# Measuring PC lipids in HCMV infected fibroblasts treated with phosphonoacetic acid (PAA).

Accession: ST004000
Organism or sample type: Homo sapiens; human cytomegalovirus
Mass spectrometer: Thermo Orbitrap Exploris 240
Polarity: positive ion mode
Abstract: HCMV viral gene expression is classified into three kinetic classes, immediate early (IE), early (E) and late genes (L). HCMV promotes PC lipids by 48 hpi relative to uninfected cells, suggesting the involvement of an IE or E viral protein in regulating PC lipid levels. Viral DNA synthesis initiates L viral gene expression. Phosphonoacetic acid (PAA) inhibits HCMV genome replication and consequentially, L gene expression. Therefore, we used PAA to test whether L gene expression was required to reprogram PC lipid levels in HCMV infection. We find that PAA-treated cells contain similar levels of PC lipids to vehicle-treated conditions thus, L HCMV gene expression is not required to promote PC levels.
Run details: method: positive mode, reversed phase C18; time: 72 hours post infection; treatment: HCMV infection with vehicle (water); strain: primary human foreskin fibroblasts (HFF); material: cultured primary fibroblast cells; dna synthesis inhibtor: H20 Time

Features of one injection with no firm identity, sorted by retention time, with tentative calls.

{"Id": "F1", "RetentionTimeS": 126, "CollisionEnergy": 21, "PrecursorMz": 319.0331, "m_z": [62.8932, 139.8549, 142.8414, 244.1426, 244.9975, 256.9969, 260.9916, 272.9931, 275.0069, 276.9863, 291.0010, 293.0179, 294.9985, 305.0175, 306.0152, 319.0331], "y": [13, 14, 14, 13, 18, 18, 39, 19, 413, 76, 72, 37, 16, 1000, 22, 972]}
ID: Tentative formulas, best first: C8H15O11S+ (69% of fragment height); C16H16BrO2+ (69% of fragment height). Under C8H15O11S+: fragment formulas: 305.0175 C7H13O11S+, 291.0010 C6H11O11S+, 276.9863 C5H9O11S+, 275.0069 C6H11O10S+.

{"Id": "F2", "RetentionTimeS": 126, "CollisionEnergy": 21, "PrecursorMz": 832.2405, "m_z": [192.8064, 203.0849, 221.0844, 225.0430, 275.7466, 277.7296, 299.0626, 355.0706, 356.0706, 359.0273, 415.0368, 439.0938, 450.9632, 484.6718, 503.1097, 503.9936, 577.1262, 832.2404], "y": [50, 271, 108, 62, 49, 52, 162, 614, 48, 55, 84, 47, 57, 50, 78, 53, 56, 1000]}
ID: Reads as siloxane background ion.

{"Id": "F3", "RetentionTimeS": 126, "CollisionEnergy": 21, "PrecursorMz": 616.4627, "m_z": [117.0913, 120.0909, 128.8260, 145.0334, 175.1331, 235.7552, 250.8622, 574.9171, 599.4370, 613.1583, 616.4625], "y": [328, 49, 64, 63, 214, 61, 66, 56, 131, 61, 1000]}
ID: [M+NH4]+ of C30H62O11; probably PPG (10), CC(O)COC(C)COC(C)COC(C)COC(C)COC(C)COC(C)COC(C)COC(C)COC(C)CO or a near isomer. Class: Organooxygen compounds. A better scan would help confirm this.
Structure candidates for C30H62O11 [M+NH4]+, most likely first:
- PPG (10), CC(O)COC(C)COC(C)COC(C)COC(C)COC(C)COC(C)COC(C)COC(C)COC(C)CO: 43%
- CC(O)COC(C)COC(C)COC(C)COC(C)COCC(C)OCC(C)OCC(C)OCC(C)OCC(C)O: 9%
- not listed: 48%
Assigned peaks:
- 616.4625 = C30H66NO11+ (precursor)
- 599.4370 = C30H63O11+
- 175.1331 = C9H19O3+
- 117.0913 = C6H13O2+

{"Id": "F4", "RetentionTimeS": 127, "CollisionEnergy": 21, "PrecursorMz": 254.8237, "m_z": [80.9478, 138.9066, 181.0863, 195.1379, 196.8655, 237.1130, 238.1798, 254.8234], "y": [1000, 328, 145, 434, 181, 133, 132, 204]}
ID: Probably not a sample metabolite as such: salt cluster ion, Cl4Na5+.

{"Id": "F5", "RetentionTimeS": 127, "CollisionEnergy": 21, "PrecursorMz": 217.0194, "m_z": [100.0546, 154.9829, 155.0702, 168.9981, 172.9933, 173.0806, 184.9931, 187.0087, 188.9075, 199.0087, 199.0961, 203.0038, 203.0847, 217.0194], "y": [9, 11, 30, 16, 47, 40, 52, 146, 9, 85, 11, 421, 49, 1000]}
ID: Precursor loses H2O to 199.0087, CH2O to 187.0087, CH4O to 184.9931. Tentative formulas, best first: C8H10ClN2OS+ (61% of fragment height); C7H10N2O2PS+ (69% of fragment height). Top candidate: [M+H]+ of C8H9ClN2OS. Under C8H10ClN2OS+: fragments: 203.0038 C7H8ClN2OS+, 199.0087 C8H8ClN2S+, 187.0087 C7H8ClN2S+, 184.9931 C7H6ClN2S+, 172.9933 C6H6ClN2S+.

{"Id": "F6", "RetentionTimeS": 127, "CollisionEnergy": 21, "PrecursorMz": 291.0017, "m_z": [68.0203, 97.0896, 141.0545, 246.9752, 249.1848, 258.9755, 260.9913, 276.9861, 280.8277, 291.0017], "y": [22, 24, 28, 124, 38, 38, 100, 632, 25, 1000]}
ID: Reads as inorganic or metal-containing ion.

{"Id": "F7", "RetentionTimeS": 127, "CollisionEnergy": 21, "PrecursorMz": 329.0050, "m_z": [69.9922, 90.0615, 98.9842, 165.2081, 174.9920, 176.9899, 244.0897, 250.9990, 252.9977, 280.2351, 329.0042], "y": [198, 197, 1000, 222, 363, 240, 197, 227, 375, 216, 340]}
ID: Ion formula probably C9H19Cl3O4P+. The selected precursor is its M+2 isotope peak.

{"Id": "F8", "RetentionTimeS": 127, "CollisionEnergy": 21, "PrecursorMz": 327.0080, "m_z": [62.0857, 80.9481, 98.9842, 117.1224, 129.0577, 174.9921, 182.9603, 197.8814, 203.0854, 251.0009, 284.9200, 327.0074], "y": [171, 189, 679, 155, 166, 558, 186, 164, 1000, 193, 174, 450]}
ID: Ion formula probably C9H19Cl3O4P+.

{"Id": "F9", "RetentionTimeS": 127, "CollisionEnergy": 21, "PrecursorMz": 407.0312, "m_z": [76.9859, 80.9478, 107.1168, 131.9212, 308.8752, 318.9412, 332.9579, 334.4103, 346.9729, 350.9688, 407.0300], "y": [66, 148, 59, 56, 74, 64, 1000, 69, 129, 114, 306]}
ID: Reads as inorganic or metal-containing ion.

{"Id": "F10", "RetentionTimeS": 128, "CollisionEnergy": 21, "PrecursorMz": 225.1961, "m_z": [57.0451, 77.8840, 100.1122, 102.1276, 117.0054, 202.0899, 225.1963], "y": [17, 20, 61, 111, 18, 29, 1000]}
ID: Tentatively Dicyclohexylurea, O=C(NC1CCCCC1)NC1CCCCC1 (C13H24N2O, [M+H]+).
Structure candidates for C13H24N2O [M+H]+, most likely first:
- Dicyclohexylurea, O=C(NC1CCCCC1)NC1CCCCC1: 53%
- not listed: 47%
Assigned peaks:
- 225.1963 = C13H25N2O+ (precursor)
- 102.1276 = C6H16N+
- 100.1122 = C6H14N+
- 57.0451 = C2H5N2+

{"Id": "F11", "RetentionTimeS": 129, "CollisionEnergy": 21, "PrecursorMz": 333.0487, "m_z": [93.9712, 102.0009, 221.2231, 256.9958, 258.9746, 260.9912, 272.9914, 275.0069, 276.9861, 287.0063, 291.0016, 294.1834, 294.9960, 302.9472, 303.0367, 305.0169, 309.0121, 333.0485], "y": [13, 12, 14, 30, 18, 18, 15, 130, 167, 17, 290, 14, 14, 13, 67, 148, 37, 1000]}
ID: Reads as metal adduct ion.

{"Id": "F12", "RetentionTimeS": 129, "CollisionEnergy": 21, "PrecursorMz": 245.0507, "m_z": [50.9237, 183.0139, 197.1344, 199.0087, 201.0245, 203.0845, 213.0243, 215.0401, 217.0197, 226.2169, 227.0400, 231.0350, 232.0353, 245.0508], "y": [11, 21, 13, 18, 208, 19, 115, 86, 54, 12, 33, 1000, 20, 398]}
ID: Precursor loses CH4O to 213.0243. Tentative formulas, best first: C10H14ClN2OS+ (78% of fragment height); C9H14N2O2PS+ (82% of fragment height). Top candidate: [M+H]+ of C10H13ClN2OS. Under C10H14ClN2OS+: assigned ions: 231.0350 C9H12ClN2OS+, 217.0197 C8H10ClN2OS+, 215.0401 C9H12ClN2S+, 213.0243 C9H10ClN2S+, 201.0245 C8H10ClN2S+.

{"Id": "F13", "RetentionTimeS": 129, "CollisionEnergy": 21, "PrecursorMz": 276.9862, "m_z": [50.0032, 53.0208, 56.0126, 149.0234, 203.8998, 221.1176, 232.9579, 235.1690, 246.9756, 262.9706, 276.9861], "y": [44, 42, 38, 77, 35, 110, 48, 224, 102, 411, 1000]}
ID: Reads as inorganic or metal-containing ion. A better scan would help confirm this.

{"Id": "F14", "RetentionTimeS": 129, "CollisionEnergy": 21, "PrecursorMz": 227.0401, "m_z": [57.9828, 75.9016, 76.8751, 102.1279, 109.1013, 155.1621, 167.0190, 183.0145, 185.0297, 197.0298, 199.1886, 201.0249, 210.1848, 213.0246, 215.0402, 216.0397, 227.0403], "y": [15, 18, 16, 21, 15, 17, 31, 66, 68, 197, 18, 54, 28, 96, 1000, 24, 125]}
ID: Precursor loses CH2O to 197.0298. Tentative formulas, best first: C7H15O4S2+ (68% of fragment height); C10H12ClN2S+ (39% of fragment height).

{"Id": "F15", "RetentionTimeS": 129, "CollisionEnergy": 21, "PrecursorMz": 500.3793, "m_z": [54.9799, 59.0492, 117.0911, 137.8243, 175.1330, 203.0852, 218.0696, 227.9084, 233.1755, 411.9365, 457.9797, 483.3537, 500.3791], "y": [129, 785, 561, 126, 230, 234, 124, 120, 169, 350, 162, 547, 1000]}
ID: Likely PPG (8), CC(O)COC(C)COC(C)COC(C)COC(C)COC(C)COC(C)COC(C)CO (C24H50O9, [M+NH4]+). Class: Organooxygen compounds.
Structure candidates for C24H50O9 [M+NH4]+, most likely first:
- PPG (8), CC(O)COC(C)COC(C)COC(C)COC(C)COC(C)COC(C)COC(C)CO: 85%
- not listed: 15%
Assigned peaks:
- 500.3791 = C24H54NO9+ (precursor)
- 483.3537 = C24H51O9+
- 233.1755 = C12H25O4+
- 175.1330 = C9H19O3+
- 117.0911 = C6H13O2+
- 59.0492 = C3H7O+

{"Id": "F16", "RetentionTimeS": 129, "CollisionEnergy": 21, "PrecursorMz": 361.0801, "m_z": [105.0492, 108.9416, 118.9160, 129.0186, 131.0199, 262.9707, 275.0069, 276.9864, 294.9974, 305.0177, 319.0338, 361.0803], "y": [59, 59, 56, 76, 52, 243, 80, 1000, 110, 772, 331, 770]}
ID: Reads as metal adduct ion.

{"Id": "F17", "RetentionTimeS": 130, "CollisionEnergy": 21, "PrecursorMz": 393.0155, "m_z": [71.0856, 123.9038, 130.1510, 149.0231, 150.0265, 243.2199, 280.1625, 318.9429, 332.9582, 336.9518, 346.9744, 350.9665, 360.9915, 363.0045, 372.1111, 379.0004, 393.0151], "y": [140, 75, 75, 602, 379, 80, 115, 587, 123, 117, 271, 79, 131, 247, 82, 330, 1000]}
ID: Precursor loses CH2O to 363.0045, C2H6O to 346.9744, C4H8 to 336.9518.

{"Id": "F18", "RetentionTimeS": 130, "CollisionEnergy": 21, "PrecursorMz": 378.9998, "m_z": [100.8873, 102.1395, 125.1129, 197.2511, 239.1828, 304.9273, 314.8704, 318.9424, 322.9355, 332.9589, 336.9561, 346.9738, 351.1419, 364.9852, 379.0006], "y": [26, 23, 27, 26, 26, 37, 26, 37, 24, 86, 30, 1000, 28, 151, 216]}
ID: Reads as inorganic or metal-containing ion.

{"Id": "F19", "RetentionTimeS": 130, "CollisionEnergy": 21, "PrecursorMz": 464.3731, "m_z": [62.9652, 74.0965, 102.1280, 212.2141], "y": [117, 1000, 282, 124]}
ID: Ion formula probably C28H50NO4+. A better scan would help confirm this.
Assigned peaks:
- 102.1280 = C6H16N+
- 74.0965 = C4H12N+

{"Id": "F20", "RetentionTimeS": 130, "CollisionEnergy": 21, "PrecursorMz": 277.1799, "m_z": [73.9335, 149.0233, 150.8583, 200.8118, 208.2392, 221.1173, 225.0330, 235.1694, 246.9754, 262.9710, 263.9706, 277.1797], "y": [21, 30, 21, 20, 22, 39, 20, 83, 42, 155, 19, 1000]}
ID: Ion formula probably C17H25O3+. A better scan would help confirm this. The spectrum may be mixed.

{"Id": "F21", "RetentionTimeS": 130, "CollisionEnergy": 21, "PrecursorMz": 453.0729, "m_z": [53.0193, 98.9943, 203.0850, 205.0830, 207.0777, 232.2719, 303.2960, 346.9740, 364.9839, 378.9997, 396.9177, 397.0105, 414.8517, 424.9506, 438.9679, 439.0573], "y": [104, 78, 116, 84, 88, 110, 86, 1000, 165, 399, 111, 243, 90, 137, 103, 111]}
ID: Reads as inorganic or metal-containing ion.

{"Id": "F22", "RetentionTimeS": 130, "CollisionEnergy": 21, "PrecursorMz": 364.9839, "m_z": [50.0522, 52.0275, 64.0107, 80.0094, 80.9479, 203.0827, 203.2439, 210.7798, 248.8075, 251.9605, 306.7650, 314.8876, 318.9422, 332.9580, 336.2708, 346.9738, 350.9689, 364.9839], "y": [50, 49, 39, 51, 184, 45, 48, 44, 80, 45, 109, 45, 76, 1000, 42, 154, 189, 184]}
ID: Reads as inorganic or metal-containing ion.

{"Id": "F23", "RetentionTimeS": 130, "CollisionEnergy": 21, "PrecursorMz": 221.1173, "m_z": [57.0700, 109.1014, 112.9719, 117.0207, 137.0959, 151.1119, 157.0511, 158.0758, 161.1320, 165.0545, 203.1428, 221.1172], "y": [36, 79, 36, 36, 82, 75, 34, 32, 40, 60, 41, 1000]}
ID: Ion formula probably C13H17O3+.
Assigned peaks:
- 221.1172 = C13H17O3+ (precursor)
- 165.0545 = C9H9O3+
- 151.1119 = C10H15O+
- 137.0959 = C9H13O+
- 109.1014 = C8H13+
- 57.0700 = C4H9+

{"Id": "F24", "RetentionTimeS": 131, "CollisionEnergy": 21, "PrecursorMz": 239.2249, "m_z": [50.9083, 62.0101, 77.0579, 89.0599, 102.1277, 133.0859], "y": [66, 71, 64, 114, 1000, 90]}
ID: Unassigned.

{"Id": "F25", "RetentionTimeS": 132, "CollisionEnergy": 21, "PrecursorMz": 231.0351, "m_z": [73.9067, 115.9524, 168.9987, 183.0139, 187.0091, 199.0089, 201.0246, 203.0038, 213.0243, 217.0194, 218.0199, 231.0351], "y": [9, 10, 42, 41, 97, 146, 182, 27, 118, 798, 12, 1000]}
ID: Reads as metal adduct ion.
